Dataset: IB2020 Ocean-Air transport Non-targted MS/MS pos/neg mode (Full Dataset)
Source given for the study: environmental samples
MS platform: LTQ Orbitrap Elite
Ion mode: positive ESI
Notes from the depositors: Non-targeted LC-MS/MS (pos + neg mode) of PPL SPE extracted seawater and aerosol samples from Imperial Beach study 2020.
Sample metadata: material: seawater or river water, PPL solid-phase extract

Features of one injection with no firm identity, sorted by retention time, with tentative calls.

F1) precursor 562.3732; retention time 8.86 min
over 33% | 104.1064 [C5H14NO+], 132.1014 [C6H14NO2+], 562.3708 [C32H52NO7+ precursor]
8 to 33% | 178.1068 [C7H16NO4+]
up to 8% | 86.0961, 252.1448
Call: Tentatively LDGCC 22:6, CCC=CCC=CCC=CCC=CCC=CCC=CCCC(=O)OCC(O)COC(OCC[N+](C)(C)C)C(=O)[O-] or a related isomer (C32H51NO7, [M+H]+). (p = 0.66).
Ranked candidates for C32H51NO7 [M+H]+: 66% LDGCC 22:6, CCC=CCC=CCC=CCC=CCC=CCC=CCCC(=O)OCC(O)COC(OCC[N+](C)(C)C)C(=O)[O-]; 3% CCC=CCC=CCC=CCC=CCC=CCC=CCCC(=O)OC(CO)COC(OCC[N+](C)(C)C)C(=O)[O-] (in silico); 31% something else

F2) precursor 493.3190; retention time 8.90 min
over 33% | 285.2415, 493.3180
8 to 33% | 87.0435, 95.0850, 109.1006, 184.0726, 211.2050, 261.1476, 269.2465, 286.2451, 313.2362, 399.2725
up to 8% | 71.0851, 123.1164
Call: Candidate ion formulas, none certain: C25H49O7S+ (score 0.49, explains 96%). By mass alone: 123.1164 C9H15+, 109.1006 C8H13+, 95.0850 C7H11+, 87.0435 C4H7O2+, 71.0851 C5H11+.

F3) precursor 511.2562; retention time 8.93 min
over 33% | 95.0850 [C7H11+], 109.0279 [C6H5O2+], 109.1006 [C8H13+], 111.0435 [C6H7O2+], 127.0384 [C6H7O3+], 132.9948 [C4H5O3S+], 151.0054 [C4H7O4S+], 191.0002 [C6H7O5S+], 211.2049 [C14H27O+], 285.2415 [C17H33O3+], 511.2553 [C23H43O10S+ precursor]
8 to 33% | 73.0279 [C3H5O2+], 85.0279 [C4H5O2+], 123.1162 [C9H15+]
Call: A weak lead: SQMG 14:0, C23H44O11S, [M+H-H2O]+. (p = 0.51)

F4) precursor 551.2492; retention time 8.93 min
over 33% | 325.2336
8 to 33% | 249.0031
up to 8% | 115.0361, 149.0203, 184.0727, 212.9817, 230.9923, 326.2369, 341.0496 [C9H18NaO10S+], 367.2438, 551.2455 [C23H44NaO11S+ precursor]
Call: Probably SQMG 14:0, C23H44O11S, as [M+Na]+. (p = 0.79)

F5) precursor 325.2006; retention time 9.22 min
over 33% | 209.1165 [C12H17O3+], 237.1113 [C13H17O4+]
8 to 33% | 269.1372 [C14H21O5+]
up to 8% | 181.0489, 251.1255, 293.1744 [C17H25O4+]
Call: C18H29O5+; most likely C18H28O5 as [M+H]+. No structure assigned. (p = 0.83)

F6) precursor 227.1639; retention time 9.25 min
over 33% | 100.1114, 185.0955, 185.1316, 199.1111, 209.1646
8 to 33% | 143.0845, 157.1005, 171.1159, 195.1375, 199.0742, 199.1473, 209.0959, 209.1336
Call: Composition C13H23O3+; not identified further. This scan alone may not settle the call.

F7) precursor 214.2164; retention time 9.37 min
over 33% | 214.2161 [C13H28NO+ precursor]
up to 8% | 102.0911 [C5H12NO+], 211.0535
Call: Tentative composition C13H28NO+. (p = 0.54)

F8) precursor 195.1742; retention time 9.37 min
over 33% | 195.1738 [C13H23O+ precursor]
up to 8% | 57.0696 [C4H9+], 69.0331 [C4H5O+], 89.0594, 107.0852 [C8H11+], 111.0800 [C7H11O+], 121.1008 [C9H13+], 125.0957 [C8H13O+], 127.0750, 135.1164 [C10H15+], 139.0750, 139.1114 [C9H15O+], 153.1270 [C10H17O+], 177.1638 [C13H21+]
Call: C13H23O+; most likely C13H22O as [M+H]+. No structure assigned. (p = 0.84)

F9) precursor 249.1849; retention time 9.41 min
over 33% | 249.1841 [C16H25O2+ precursor]
8 to 33% | 193.1217 [C12H17O2+ from *c1cc(C(C)=O)cc(C(C)(C)C)c1O]
up to 8% | 137.0592, 194.1251
Call: [M+H]+ of C16H24O2, probably 3',5'-Bis(tert-butyl)-4'-hydroxyacetophenone, CC(=O)c1cc(C(C)(C)C)c(O)c(C(C)(C)C)c1. (p = 0.86).
Ranked candidates for C16H24O2 [M+H]+: 86% 3',5'-Bis(tert-butyl)-4'-hydroxyacetophenone, CC(=O)c1cc(C(C)(C)C)c(O)c(C(C)(C)C)c1; 4% 1-(3,5-dibutyl-4-hydroxyphenyl)ethanone, CCCCc1cc(C(C)=O)cc(CCCC)c1O; 10% something else

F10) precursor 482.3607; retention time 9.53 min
over 33% | 104.1065 [C5H14NO+]
8 to 33% | 184.0728 [C5H15NO4P+], 482.3583 [C24H53NO6P+ precursor]
up to 8% | 86.0960 [C5H12N+], 124.9995
Call: Probably LPC O-16:0, C24H52NO6P, as [M+H]+. (p = 0.84)

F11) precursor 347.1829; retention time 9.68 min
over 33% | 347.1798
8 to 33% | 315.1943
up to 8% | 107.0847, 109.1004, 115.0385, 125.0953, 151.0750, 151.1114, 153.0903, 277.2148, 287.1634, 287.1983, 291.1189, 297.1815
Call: Candidate ion formulas, none certain: C20H27O5+ (score 0.74, explains 90%). Assuming C20H27O5+: fragments: 287.1634 C18H23O3+, 153.0903 C9H13O2+, 151.1114 C10H15O+, 151.0750 C9H11O2+, 125.0953 C8H13O+, 115.0385 C5H7O3+, 109.1004 C8H13+, 107.0847 C8H11+. Losses from the precursor: C4H8 to 291.1189.

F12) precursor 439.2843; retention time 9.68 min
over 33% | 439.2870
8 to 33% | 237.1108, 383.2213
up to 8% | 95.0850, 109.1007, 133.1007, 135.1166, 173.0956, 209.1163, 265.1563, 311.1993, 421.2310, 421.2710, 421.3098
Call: Losses from the precursor: H2O to 421.2710, C4H8 to 383.2213. By mass alone: 135.1166 C10H15+, 133.1007 C10H13+, 109.1007 C8H13+, 95.0850 C7H11+.

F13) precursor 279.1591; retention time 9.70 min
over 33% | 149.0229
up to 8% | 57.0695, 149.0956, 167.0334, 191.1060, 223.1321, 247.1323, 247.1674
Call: Tentative composition C14H24NaO4+.

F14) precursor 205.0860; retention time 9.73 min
over 33% | 205.0858 [C12H13O3+ precursor]
8 to 33% | 107.0854 [C8H11+], 121.1007 [C9H13+], 131.0856 [C10H11+], 145.1006, 149.0957 [C10H13O+], 149.1322, 159.1167, 163.0752 [C10H11O2+], 163.1117, 177.0912 [C11H13O2+], 177.1286, 187.1103, 187.1488
Call: Composition C12H13O3+; not identified further. Possibly formed in the source. (p = 1.00)

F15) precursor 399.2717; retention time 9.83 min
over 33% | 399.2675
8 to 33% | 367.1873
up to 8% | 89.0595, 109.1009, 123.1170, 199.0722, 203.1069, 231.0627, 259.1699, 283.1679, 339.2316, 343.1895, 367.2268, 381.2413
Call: By mass alone: 123.1170 C9H15+, 109.1009 C8H13+, 89.0595 C4H9O2+.

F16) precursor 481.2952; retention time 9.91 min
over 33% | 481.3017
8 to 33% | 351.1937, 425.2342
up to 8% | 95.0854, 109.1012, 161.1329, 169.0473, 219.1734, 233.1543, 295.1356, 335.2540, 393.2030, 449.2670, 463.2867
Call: Losses from the precursor: CH4O to 449.2670, C4H8 to 425.2342. By mass alone: 161.1329 C12H17+, 109.1012 C8H13+, 95.0854 C7H11+.

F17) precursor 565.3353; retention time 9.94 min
over 33% | 565.3359 [C29H50NaO9+ precursor]
8 to 33% | 335.2188, 475.3002
up to 8% | 81.0692 [C6H9+], 109.1005 [C8H13+], 197.8378, 219.1733 [C15H23O+], 229.1576 [C16H21O+], 233.1526 [C15H21O2+], 447.2463, 501.2887, 503.3068, 521.3190, 533.2980
Call: C29H50NaO9+; most likely C29H50O9 as [M+Na]+. No structure assigned. This scan alone may not settle the call. (p = 0.90)

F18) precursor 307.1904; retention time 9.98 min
over 33% | 219.1010 [C13H15O3+], 233.1528 [C15H21O2+], 247.1686 [C16H23O2+], 275.1635 [C17H23O3+]
8 to 33% | 175.0749 [C11H11O2+], 177.0902 [C11H13O2+], 185.1362, 205.1579 [C14H21O+]
up to 8% | 175.1112 [C12H15O+], 191.1054 [C12H15O2+], 217.1221 [C14H17O2+], 229.1579 [C16H21O+], 257.1541 [C17H21O2+], 275.2014
Call: C18H27O4+; most likely C18H26O4 as [M+H]+. No structure assigned. (p = 0.84)

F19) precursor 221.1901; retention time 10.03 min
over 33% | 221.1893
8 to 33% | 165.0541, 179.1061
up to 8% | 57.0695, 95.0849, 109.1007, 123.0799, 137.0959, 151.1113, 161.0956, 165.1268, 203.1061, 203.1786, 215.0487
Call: C15H25O+; most likely C15H24O as [M+H]+. No structure assigned.

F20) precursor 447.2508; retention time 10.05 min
over 33% | 136.9995 [C3H6O4P+], 155.0100 [C3H8O5P+], 311.2574 [C19H35O3+], 447.2471 [C22H40O7P+ precursor]
8 to 33% | 69.0695 [C5H9+], 83.0851 [C6H11+], 97.1007 [C7H13+], 98.9838 [H4O4P+], 121.1008 [C9H13+], 135.1165 [C10H15+], 193.0255 [C6H10O5P+], 211.0361 [C6H12O6P+], 237.2207 [C16H29O+]
up to 8% | 111.1165 [C8H15+]
Call: Tentative composition C22H40O7P+. (p = 0.78)

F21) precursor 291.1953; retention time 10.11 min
over 33% | 249.1845 [C16H25O2+], 291.1950 [C18H27O3+ precursor]
8 to 33% | 250.1877
Call: Composition C18H27O3+; not identified further. This scan alone may not settle the call. (p = 0.94)

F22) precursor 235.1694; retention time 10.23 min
over 33% | 235.1684 [C15H23O2+ precursor]
8 to 33% | 179.1060 [C11H15O2+]
up to 8% | 57.0695 [C4H9+], 111.0531, 123.0800 [C8H11O+], 137.0955 [C9H13O+], 139.1113 [C9H15O+], 151.0384, 151.1111 [C10H15O+], 161.1322 [C12H17+], 165.1267 [C11H17O+], 179.1418 [C12H19O+], 207.1733 [C14H23O+], 217.1942
Call: C15H23O2+; most likely C15H22O2 as [M+H]+. No structure assigned. (p = 0.72)

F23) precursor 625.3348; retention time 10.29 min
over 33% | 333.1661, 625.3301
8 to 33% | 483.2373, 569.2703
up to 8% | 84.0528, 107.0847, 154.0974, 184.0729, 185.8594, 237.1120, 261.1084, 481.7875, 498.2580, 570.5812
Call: Losses from the precursor: C4H8 to 569.2703. By mass alone: 107.0847 C8H11+.

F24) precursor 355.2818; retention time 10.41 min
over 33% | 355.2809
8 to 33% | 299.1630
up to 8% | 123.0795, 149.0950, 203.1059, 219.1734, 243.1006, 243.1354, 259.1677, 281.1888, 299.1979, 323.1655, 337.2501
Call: Tentative composition C19H40NaO4+. This ion alone may not settle the call.

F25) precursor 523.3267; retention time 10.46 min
over 33% | 437.2672 [C28H37O4+], 455.2775 [C28H39O5+]
8 to 33% | 109.1006 [C8H13+], 127.0749 [C7H11O2+], 155.0698 [C8H11O3+], 245.1527 [C16H21O2+], 299.1993 [C20H27O2+], 327.1943, 365.2097, 371.2202, 383.2206, 419.2571 [C28H35O3+], 427.2829 [C27H39O4+], 473.2880 [C28H41O6+]
Call: C29H47O8+; most likely C29H46O8 as [M+H]+. No structure assigned. (p = 0.88)

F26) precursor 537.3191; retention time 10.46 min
over 33% | 452.2517
8 to 33% | 233.1528 [C15H21O2+], 537.3178 [C31H46NaO6+ precursor]
up to 8% | 437.2278, 453.2550, 481.2544
Call: Tentative composition C31H46NaO6+. (p = 0.73)

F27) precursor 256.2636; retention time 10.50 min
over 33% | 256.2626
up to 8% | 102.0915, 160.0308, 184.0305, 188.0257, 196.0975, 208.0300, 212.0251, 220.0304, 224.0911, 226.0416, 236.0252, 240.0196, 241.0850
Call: Tentative composition C16H34NO+. This scan alone may not settle the call.

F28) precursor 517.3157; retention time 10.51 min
over 33% | 209.1166 [C12H17O3+], 237.1115 [C13H17O4+]
up to 8% | 181.0490, 207.1374 [C13H19O2+], 219.1008, 255.1215, 293.1740 [C17H25O4+], 461.2511 [C26H37O7+]
Call: C30H45O7+; most likely C30H44O7 as [M+H]+. No structure assigned. (p = 0.72)

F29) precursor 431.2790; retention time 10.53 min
over 33% | 319.1526 [C18H23O5+]
8 to 33% | 203.0691 [C12H11O3+], 231.0641 [C13H11O4+], 287.1259 [C17H19O4+], 375.2185
up to 8% | 57.0693 [C4H9+], 107.0845, 133.1001, 222.9711, 235.0952, 235.1310, 245.1156 [C15H17O3+], 343.1876, 347.1783
Call: C26H39O5+; most likely C26H38O5 as [M+H]+. No structure assigned. (p = 0.84)
